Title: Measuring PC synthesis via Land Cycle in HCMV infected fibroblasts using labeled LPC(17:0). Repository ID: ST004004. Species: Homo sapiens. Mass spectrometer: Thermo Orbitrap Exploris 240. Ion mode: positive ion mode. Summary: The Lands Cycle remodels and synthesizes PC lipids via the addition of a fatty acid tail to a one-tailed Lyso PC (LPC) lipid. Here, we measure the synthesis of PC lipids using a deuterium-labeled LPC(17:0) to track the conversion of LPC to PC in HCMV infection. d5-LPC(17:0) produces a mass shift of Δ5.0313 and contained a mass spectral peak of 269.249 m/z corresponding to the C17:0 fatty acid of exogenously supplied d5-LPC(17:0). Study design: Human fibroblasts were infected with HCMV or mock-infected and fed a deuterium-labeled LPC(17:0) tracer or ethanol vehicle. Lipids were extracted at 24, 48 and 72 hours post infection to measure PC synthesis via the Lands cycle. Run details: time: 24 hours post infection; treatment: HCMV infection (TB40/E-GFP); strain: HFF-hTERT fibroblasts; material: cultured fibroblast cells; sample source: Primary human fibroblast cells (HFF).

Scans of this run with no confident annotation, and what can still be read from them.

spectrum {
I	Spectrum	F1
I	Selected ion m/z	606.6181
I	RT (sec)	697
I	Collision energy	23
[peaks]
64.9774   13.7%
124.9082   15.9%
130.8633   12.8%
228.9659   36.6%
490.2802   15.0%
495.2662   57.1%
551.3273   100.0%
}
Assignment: Tentative composition C40H80NO2+. This ion alone may not settle the call. Some main peaks are unassigned, so the spectrum may be mixed.

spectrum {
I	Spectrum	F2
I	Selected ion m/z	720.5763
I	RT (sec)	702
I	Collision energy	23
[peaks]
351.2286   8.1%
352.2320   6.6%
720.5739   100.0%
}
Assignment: Likely the lipid CE 22:6 (C49H76O2, [M+Na]+). The selected precursor is its M+1 isotope peak.

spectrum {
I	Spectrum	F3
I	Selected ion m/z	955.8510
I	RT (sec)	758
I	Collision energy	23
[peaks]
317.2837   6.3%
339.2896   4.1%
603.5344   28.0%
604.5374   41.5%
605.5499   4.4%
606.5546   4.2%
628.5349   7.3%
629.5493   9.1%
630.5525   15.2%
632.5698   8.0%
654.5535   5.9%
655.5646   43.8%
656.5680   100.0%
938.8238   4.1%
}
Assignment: Composition C61H112NO6+; not identified further. The selected precursor is its M+1 isotope peak.

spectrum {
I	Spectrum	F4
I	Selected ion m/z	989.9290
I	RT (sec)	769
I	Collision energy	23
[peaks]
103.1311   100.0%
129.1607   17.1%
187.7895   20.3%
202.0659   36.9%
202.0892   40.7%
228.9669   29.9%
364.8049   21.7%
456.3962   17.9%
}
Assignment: Tentative composition C63H122NO6+. The selected precursor is its M+1 isotope peak.

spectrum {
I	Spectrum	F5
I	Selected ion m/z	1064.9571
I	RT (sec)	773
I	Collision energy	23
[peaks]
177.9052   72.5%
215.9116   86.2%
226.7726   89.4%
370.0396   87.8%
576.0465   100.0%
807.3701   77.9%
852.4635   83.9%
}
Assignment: Tentative composition C69H126NO6+. Some main peaks are unassigned, so the spectrum may be mixed.

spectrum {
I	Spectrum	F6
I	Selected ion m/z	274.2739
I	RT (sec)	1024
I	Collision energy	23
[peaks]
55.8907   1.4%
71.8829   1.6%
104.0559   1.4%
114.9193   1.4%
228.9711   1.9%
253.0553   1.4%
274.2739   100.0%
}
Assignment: Tentative composition C16H36NO2+.

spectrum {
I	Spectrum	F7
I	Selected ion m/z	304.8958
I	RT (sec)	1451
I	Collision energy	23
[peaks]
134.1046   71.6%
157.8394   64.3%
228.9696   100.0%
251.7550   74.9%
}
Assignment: Reads as inorganic or metal-containing ion.

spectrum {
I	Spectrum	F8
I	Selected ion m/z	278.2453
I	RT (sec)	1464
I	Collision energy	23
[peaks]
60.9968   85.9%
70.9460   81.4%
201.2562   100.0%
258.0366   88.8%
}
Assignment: Tentative composition C16H33NNaO+. This ion alone may not settle the call.

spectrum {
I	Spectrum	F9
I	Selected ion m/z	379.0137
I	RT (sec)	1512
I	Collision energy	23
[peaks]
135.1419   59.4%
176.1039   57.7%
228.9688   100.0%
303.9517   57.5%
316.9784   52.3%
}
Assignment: Reads as inorganic or metal-containing ion.

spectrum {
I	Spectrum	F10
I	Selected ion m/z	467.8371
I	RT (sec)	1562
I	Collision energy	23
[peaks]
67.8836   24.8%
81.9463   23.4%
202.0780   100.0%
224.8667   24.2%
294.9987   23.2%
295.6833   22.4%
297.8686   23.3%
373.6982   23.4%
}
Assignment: Reads as inorganic or metal-containing ion.

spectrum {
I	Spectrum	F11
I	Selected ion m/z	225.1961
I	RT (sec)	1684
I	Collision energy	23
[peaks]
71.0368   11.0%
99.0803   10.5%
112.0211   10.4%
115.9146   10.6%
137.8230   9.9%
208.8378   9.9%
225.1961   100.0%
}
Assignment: Tentative composition C13H25N2O+. The spectrum may be mixed.

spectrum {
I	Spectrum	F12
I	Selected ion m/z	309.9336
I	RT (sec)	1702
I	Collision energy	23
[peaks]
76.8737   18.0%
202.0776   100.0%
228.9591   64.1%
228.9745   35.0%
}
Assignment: Reads as inorganic or metal-containing ion.
